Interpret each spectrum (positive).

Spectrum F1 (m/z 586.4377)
strong (>30%): 474.3156 [C28H45NO3P+ (C8H16 lost)] 418.2518 [C24H37NO3P+ (C12H24 lost)]
medium (5-30%): 530.3729 [C32H53NO3P+ (C4H8 lost)] 475.3143 362.1870 [C20H29NO3P+] 419.2558 531.3759 476.3159 558.0187 586.4364 [C36H61NO3P+ (precursor)]
weak (<5%): 306.1250 532.3855 342.2167 324.2123
Annotation?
C36H61NO3P+; most likely C36H60NO3P as [M+H]+. No structure assigned. Class: Benzene and substituted derivatives. (p = 0.82). Retention time: 9.8 min.
Possible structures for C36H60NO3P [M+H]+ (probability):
  CCCCN(CCCC)P(=O)(Oc1ccc(C(C)(C)C)cc1C(C)(C)C)Oc1ccc(C(C)(C)C)cc1C(C)(C)C (in silico): 0.11
  CC(C)(C)c1cc(C(C)(C)C)c(OP(N)(=O)Oc2c(C(C)(C)C)cc(C(C)(C)C)cc2C(C)(C)C)c(C(C)(C)C)c1 (in silico): 0.03
  something else: 0.86

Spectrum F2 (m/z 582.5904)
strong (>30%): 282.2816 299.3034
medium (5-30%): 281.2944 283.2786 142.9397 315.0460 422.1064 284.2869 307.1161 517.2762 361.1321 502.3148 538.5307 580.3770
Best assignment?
Tentative composition C36H76N3O2+. A better scan would help confirm this. Retention time: 10.4 min.

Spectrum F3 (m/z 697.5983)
strong (>30%): 191.1784 [C14H23+] 209.1906 [C14H25O+] 435.3843 [C28H51O3+] 417.3693 453.3895
medium (5-30%): 107.0849 [C8H11+] 163.1469 [C12H19+] 135.1172 [C10H15+] 210.1904 121.0984 436.3864 389.3371 219.2094 [C16H27+] 181.1560
What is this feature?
Tentative composition C42H81O7+. (p = 0.58). Retention time: 9.6 min.

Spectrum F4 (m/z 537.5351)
strong (>30%): 282.2787 [C18H36NO+]
medium (5-30%): 283.2773 281.2971 [C18H37N2+] 299.3058 [C18H39N2O+]
weak (<5%): 284.2853 408.7938 336.7896 311.1258 173.0060 535.3229
What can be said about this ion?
Tentatively N-[2-(hexadecanoylamino)ethyl]hexadecanamide, CCCCCCCCCCCCCCCC(=O)NCCNC(=O)CCCCCCCCCCCCCCC or a related isomer (C34H68N2O2, [M+H]+). Class: Fatty Acyls. A better scan would help confirm this. (p = 0.59). Retention time: 10.4 min.
Possible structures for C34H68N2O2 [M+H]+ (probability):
  N-[2-(hexadecanoylamino)ethyl]hexadecanamide, CCCCCCCCCCCCCCCC(=O)NCCNC(=O)CCCCCCCCCCCCCCC: 0.59
  something else: 0.41

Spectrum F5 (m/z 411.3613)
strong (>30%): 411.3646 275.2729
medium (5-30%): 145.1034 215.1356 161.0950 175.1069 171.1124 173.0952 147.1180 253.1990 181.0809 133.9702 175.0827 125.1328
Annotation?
Tentative composition C29H47O+. Retention time: 9.7 min.

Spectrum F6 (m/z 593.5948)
strong (>30%): 310.3093 [C20H40NO+]
medium (5-30%): 311.3129 327.3323 309.3254 [C20H41N2+] 266.9980 97.0995 591.4380
weak (<5%): 275.1901 133.1002 [C10H13+] 269.0546 310.2675 281.2939 [C18H37N2+] 137.0908 295.1528
Best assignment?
C38H77N2O2+; most likely C38H76N2O2 as [M+H]+. No structure assigned. A better scan would help confirm this. (p = 0.70). Retention time: 9.6 min.
Possible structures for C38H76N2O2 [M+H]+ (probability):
  CCCCCCCCCCCCCCCCCC(=O)NCCNC(=O)CCCCCCCCCCCCCCCCC: 0.31
  CC(C)CCCCCCCCCCCCCCC(=O)NCCNC(=O)CCCCCCCCCCCCCCC(C)C: 0.05
  something else: 0.64

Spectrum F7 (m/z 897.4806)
strong (>30%): 563.2319 [C32H35O9+] 619.2946 [C36H43O9+]
medium (5-30%): 675.3627 [C44H51O6+] 564.2321 415.1769 [C23H27O7+] 163.1127 [C11H15O+] 676.3530 677.3572 [C36H53O12+] 565.2272 [C28H37O12+] 620.2931 107.0484 [C7H7O+] 471.2472 [C20H39O12+] 457.1819
weak (<5%): 712.2771
Identity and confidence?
Tentative composition C53H69O12+. (p = 0.57). Retention time: 9.7 min.
Possible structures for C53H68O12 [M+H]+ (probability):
  CC(C)(C)c1cc(CCC(=O)OCC(COC(=O)CCc2ccc(O)cc2)(COC(=O)CCc2ccc(O)cc2)COC(=O)CCc2cc(C(C)(C)C)c(O)c(C(C)(C)C)c2)ccc1O (in silico): 0.14
  something else: 0.86

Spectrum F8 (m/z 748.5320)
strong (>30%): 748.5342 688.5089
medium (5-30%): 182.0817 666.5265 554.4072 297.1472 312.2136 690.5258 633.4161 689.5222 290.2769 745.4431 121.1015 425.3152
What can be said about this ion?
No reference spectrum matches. No confident formula. Mass differences fit C2H4O2 to 688.5089. Small ions: 121.1015 C9H13+. Retention time: 9.6 min.

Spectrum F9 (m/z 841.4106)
strong (>30%): 563.2228 [C32H35O9+] 619.2897 [C36H43O9+] 107.0465 564.2328 620.2908 163.1089
medium (5-30%): 415.1765 [C23H27O7+] 675.3629 [C44H51O6+ (C5H10O6 lost)] 565.2271 676.3571 220.1795 267.1200 293.1061 282.1248
Identity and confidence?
[M+H]+ of C49H60O12; best candidate, uncertain: CC(C)(C)c1cc(CCC(=O)OCC(COC(=O)CCc2ccc(O)cc2)(COC(=O)CCc2ccc(O)cc2)COC(=O)CCc2ccc(O)cc2)cc(C(C)(C)C)c1O. Class: Carboxylic acids and derivatives. (p = 0.60). Retention time: 9.8 min.
Possible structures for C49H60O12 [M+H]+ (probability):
  CC(C)(C)c1cc(CCC(=O)OCC(COC(=O)CCc2ccc(O)cc2)(COC(=O)CCc2ccc(O)cc2)COC(=O)CCc2ccc(O)cc2)cc(C(C)(C)C)c1O: 0.60
  something else: 0.40

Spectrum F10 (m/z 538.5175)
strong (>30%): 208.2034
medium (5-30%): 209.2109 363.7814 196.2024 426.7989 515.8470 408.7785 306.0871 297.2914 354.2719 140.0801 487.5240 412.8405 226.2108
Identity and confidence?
Tentative composition C34H68NO3+. Much of the strong signal is not assigned to this ion. Retention time: 10.0 min.

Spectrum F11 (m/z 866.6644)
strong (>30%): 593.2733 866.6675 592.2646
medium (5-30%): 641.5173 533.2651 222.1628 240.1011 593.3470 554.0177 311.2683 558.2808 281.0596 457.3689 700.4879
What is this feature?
Tentative composition C48H93NNaO10+. This ion alone may not settle the call. Much of the strong signal is not assigned to this ion. Retention time: 10.6 min.

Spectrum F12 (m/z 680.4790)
strong (>30%): 495.2670 [C30H40O4P+ (C12H27N lost)] 551.3275 [C34H48O4P+ (C8H19N lost)] 607.3888 [C38H56O4P+ (C4H11N lost)] 552.3291 439.2017 [C26H32O4P+]
medium (5-30%): 496.2643 [C29H39NO4P+ (C13H28 lost)] 663.4496 [C42H64O4P+ (NH3 lost)] 608.3975 664.4559 440.2139 665.4569 497.2691 553.3515 609.3990
What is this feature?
Tentative composition C42H67NO4P+. Class: Organic phosphoric acids and derivatives. (p = 0.86). Retention time: 10.3 min.

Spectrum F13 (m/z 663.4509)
strong (>30%): 495.2649 [C30H40O4P+ (C12H24 lost)] 551.3257 [C34H48O4P+ (C8H16 lost)] 439.2030 [C26H32O4P+] 496.2670
medium (5-30%): 607.3896 [C38H56O4P+ (C4H8 lost)] 552.3293 440.2045 608.3848 383.1442 553.3289
weak (<5%): 661.6399 131.0333 495.4065 496.8292
What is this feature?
[M+H]+ of C42H63O4P, probably Tris(2,4-di-tert-butylphenyl)phosphate, CC(C)(C)c1ccc(OP(=O)(Oc2ccc(C(C)(C)C)cc2C(C)(C)C)Oc2ccc(C(C)(C)C)cc2C(C)(C)C)c(C(C)(C)C)c1. (p = 0.82). Retention time: 10.3 min.
Possible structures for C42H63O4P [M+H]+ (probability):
  Tris(2,4-di-tert-butylphenyl)phosphate, CC(C)(C)c1ccc(OP(=O)(Oc2ccc(C(C)(C)C)cc2C(C)(C)C)Oc2ccc(C(C)(C)C)cc2C(C)(C)C)c(C(C)(C)C)c1: 0.82
  something else: 0.18

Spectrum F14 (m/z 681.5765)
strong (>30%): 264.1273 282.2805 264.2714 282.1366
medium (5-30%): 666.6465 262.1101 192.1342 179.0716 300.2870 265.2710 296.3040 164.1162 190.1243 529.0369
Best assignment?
Tentative composition C40H77N2O6+. A better scan would help confirm this. Retention time: 9.5 min.

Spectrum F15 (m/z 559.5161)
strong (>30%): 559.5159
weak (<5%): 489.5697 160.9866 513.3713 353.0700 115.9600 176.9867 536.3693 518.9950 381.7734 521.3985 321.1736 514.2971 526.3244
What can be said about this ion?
Tentative composition C34H68N2NaO2+. This ion alone may not settle the call. Retention time: 10.4 min.

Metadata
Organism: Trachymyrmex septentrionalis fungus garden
Mass spectrometer: maXis
Material: fungus garden
Latitude and longitude as deposited: 30.48 N, 84.38 W
Extract: dichloromethane-methanol 2:1
Method: reverse phase C18, ESI positive, maXis Q-TOF
Project: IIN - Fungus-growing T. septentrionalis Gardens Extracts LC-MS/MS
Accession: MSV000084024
